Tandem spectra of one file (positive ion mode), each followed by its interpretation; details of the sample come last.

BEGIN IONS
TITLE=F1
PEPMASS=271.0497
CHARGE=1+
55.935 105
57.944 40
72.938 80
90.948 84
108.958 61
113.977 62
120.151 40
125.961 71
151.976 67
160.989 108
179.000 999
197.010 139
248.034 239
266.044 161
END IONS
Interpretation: Reads as iron adduct ion (FeC10H17NO4+). Elutes at 453 s.

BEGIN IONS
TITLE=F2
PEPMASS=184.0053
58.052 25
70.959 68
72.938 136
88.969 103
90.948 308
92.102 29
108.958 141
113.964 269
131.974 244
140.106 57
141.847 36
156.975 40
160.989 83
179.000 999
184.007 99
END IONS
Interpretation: Reads as inorganic or metal-containing ion. Elutes at 454 s.

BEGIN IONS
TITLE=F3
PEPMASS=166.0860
57.034 55 C3H5O+
92.010 51
99.933 45
110.060 671 C6H8NO+ (C3H4O lost)
120.081 339 C8H10N+ (CH2O2 lost)
142.967 162
166.086 999 precursor
END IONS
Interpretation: [M+H]+ of C9H11NO2; best candidate, uncertain: parapropamol, CCC(=O)Nc1ccc(O)cc1. Elutes at 458 s.
Structure candidates for C9H11NO2 [M+H]+, most likely first: parapropamol, CCC(=O)Nc1ccc(O)cc1 62% | not listed 38%

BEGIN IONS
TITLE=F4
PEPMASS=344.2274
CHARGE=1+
62.994 25
78.914 25
89.060 999 C4H9O2+
133.086 447 C6H13O3+
177.111 66
238.010 30
239.148 42
283.174 31
327.200 463
344.227 44 precursor
END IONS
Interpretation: [M+NH4]+ of C14H30O8; best candidate, uncertain: heptaethylene glycol, OCCOCCOCCOCCOCCOCCOCCO. Another ion of the same compound would help confirm this. Elutes at 463 s.

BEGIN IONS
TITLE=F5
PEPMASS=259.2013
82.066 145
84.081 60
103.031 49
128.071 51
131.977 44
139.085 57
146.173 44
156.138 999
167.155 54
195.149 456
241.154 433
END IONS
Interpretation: Low-mass fragments fit 167.155 C10H19N2+, 128.071 C6H10NO2+, 84.081 C5H10N+, 82.066 C5H8N+. Elutes at 497 s.

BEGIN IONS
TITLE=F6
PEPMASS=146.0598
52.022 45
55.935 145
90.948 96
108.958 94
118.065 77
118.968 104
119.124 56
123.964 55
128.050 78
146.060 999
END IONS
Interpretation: The ion is C9H8NO+. Elutes at 502 s.

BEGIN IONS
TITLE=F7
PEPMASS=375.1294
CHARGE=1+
69.034 52 C4H5O+
72.021 50
86.097 71 C5H12N+
97.029 999 C5H5O2+
172.086 48
243.088 168 C12H11N4O2+
272.100 59
297.097 130
357.118 171
375.127 277 precursor
END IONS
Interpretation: [M+H]+ of C17H18N4O6; a weak lead is Vitamin B2 aldehyde, Cc1cc2nc3c(=O)[nH]c(=O)nc-3n(CC(O)C(O)C(O)C=O)c2cc1C or something close to it. Class: Pteridines and derivatives. Elutes at 529 s.
Structure candidates for C17H18N4O6 [M+H]+, most likely first: Vitamin B2 aldehyde, Cc1cc2nc3c(=O)[nH]c(=O)nc-3n(CC(O)C(O)C(O)C=O)c2cc1C 36% | Cc1cc2nc3c(=O)[nH]c(=O)nc-3n(CC3OC(O)C(O)C3O)c2cc1C 32% | not listed 32%

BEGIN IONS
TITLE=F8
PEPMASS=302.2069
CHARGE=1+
51.908 18
69.071 27
74.880 22
75.056 108 C2H7N2O+
86.097 750 C5H12N+
92.010 36
132.102 101 C6H14NO2+
143.118 999 C7H15N2O+
171.113 240 C8H15N2O2+
END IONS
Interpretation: [M+H]+ of C14H27N3O4; a weak lead is Gly-Leu-Ile, CCC(C)C(NC(=O)C(CC(C)C)NC(=O)CN)C(=O)O or something close to it. Elutes at 589 s.
Structure candidates for C14H27N3O4 [M+H]+, most likely first: Gly-Ile-Ile, CCC(C)C(NC(=O)C(NC(=O)CN)C(C)CC)C(=O)O 17% | Gly-Leu-Ile, CCC(C)C(NC(=O)C(CC(C)C)NC(=O)CN)C(=O)O 5% | Gly-Ile-Leu, CCC(C)C(NC(=O)CN)C(=O)NC(CC(C)C)C(=O)O 4% | not listed 74%

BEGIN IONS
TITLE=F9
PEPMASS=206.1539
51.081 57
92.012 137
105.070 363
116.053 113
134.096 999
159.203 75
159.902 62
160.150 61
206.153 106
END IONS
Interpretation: Candidate ion formulas, none certain: C13H20NO+ (48% of fragment height). If C13H20NO+: fragment formulas: 134.096 C9H12N+, 105.070 C8H9+. Elutes at 593 s.

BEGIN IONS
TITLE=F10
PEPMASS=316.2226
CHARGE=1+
56.913 44
76.988 52
82.021 57
86.097 999 C5H12N+
110.948 62
132.102 83 C6H14NO2+
153.121 68
157.133 603 C8H17N2O+
185.128 281 C9H17N2O2+
291.706 64
END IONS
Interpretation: Tentative composition C15H30N3O4+. This scan alone may not settle the call. Elutes at 602 s.
Structure candidates for C15H29N3O4 [M+H]+, most likely first: Leu-Ala-Leu, CC(C)CC(N)C(=O)NC(C)C(=O)NC(CC(C)C)C(=O)O 18% | Ile-Ala-Ile, CCC(C)C(N)C(=O)NC(C)C(=O)NC(C(=O)O)C(C)CC 8% | Ala-Ile-Ile, CCC(C)C(NC(=O)C(NC(=O)C(C)N)C(C)CC)C(=O)O 7% | Ala-Leu-Ile, CCC(C)C(NC(=O)C(CC(C)C)NC(=O)C(C)N)C(=O)O 6% | not listed 61%

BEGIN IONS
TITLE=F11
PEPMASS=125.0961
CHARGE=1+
53.039 19
55.019 149 C3H3O+ (C5H10 lost)
55.055 999 C4H7+ (C4H6O lost)
55.935 121
57.034 27
67.055 158 C5H7+ (C3H6O lost)
69.034 50 C4H5O+ (C4H8 lost)
69.071 214 C5H9+ (C3H4O lost)
79.055 303 C6H7+ (C2H6O lost)
81.071 388 C6H9+ (C2H4O lost)
83.050 81 C5H7O+ (C3H6 lost)
83.086 123 C6H11+ (C2H2O lost)
91.055 24
97.102 551 C7H13+ (CO lost)
105.070 30
107.086 270 C8H11+ (H2O lost)
116.972 38
125.096 991 precursor
END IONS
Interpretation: C8H13O+; most likely C8H12O as [M+H]+. No structure assigned. Elutes at 659 s.

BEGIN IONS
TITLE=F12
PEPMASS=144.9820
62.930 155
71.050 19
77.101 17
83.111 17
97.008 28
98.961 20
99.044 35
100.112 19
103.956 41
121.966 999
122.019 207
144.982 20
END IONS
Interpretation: Reads as inorganic or metal-containing ion. Elutes at 667 s.

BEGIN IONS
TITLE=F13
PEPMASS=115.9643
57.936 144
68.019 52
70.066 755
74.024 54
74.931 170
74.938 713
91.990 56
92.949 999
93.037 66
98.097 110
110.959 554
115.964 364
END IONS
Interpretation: Reads as inorganic or metal-containing ion. Elutes at 668 s.

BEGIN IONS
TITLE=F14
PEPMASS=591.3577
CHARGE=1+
53.024 55
65.895 52
77.085 64
87.045 98 C4H7O2+
89.060 999 C4H9O2+
95.128 62
133.086 471 C6H13O3+
177.112 104 C8H17O4+
208.973 76
266.265 65
308.095 66
323.184 65
423.677 73
563.808 70
END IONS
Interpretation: Tentative composition C26H55O14+. Another ion of the same compound would help confirm this. Elutes at 688 s.

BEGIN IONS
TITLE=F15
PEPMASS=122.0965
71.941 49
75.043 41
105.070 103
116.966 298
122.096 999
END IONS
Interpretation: Tentative composition C8H12N+. Elutes at 691 s.

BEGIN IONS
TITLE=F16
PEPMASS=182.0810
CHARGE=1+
53.047 62
56.966 67
71.984 66
73.002 56
136.075 999 C8H10NO+ (CH2O2 lost)
164.070 885 C9H10NO2+ (H2O lost)
177.044 539
END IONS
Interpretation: C9H12NO3+; most likely C9H11NO3 as [M+H]+. No structure assigned. Elutes at 719 s.
Structure candidates for C9H11NO3 [M+H]+, most likely first: Tyrosine, NC(Cc1ccc(O)cc1)C(=O)O 13% | not listed 87%

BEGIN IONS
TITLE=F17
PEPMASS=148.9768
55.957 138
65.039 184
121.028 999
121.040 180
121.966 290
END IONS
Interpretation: Losses from the precursor: HCN to 121.966. Elutes at 732 s.

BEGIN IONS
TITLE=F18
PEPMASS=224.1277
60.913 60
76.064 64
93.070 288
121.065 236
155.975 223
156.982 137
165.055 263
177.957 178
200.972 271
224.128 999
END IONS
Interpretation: Tentative composition C12H18NO3+. Elutes at 764 s.

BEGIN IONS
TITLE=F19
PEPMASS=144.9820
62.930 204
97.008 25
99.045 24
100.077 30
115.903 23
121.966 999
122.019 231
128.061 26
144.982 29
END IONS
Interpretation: Reads as inorganic or metal-containing ion. Elutes at 787 s.

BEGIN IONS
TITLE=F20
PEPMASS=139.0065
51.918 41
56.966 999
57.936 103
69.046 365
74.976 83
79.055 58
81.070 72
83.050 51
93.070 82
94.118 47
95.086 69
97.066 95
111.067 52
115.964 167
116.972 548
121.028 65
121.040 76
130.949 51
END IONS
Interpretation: Reads as inorganic or metal-containing ion. Elutes at 793 s.

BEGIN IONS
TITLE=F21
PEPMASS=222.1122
57.034 58 C3H5O+
78.087 39
119.049 59 C8H7O+
120.081 999 C8H10N+
135.044 43 C8H7O2+ (C4H9NO lost)
166.086 372 C9H12NO2+ (C3H4O lost)
176.107 90 C11H14NO+ (CH2O2 lost)
222.112 109 precursor
END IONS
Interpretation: [M+H]+ of C12H15NO3; best candidate, uncertain: 3-phenyl-2-(propanoylamino)propanoic acid, CCC(=O)NC(Cc1ccccc1)C(=O)O. Class: Carboxylic acids and derivatives. Elutes at 798 s.
Structure candidates for C12H15NO3 [M+H]+, most likely first: 3-phenyl-2-(propanoylamino)propanoic acid, CCC(=O)NC(Cc1ccccc1)C(=O)O 53% | not listed 47%

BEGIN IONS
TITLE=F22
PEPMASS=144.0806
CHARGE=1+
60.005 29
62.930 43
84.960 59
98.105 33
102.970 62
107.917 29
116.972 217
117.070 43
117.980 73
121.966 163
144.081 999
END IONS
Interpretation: Tentative composition C10H10N+. This spectrum alone may not be enough to confirm it. Elutes at 823 s.

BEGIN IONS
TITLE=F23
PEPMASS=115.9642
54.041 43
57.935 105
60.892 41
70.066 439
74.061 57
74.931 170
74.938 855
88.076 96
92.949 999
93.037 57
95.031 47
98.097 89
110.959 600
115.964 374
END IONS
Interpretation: Reads as inorganic or metal-containing ion. Elutes at 824 s.

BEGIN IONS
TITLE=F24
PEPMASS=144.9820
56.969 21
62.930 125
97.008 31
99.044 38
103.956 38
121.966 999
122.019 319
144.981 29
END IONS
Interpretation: Reads as inorganic or metal-containing ion. Elutes at 825 s.

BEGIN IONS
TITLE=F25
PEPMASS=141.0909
55.946 101
57.071 237 C4H9+ (C4H4O2 lost)
59.931 235
67.055 117 C5H7+ (C3H6O2 lost)
81.070 393 C6H9+ (C2H4O2 lost)
85.029 313 C4H5O2+ (C4H8 lost)
85.065 176 C5H9O+ (C3H4O lost)
95.086 999 C7H11+ (CH2O2 lost)
112.967 163
113.096 357 C7H13O+ (CO lost)
116.972 160
117.960 219
118.967 712
123.081 177 C8H11O+ (H2O lost)
130.977 207
135.956 223
136.001 154
141.091 185 precursor
END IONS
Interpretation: The ion is C8H13O2+. This scan alone may not settle the call. Elutes at 848 s.
Structure candidates for C8H14O3 [M+H-H2O]+, most likely first: 4-keto-n-caprylic acid, CCCCC(=O)CCC(=O)O 29% | not listed 71%

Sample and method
Instrument: Q Exactive
Run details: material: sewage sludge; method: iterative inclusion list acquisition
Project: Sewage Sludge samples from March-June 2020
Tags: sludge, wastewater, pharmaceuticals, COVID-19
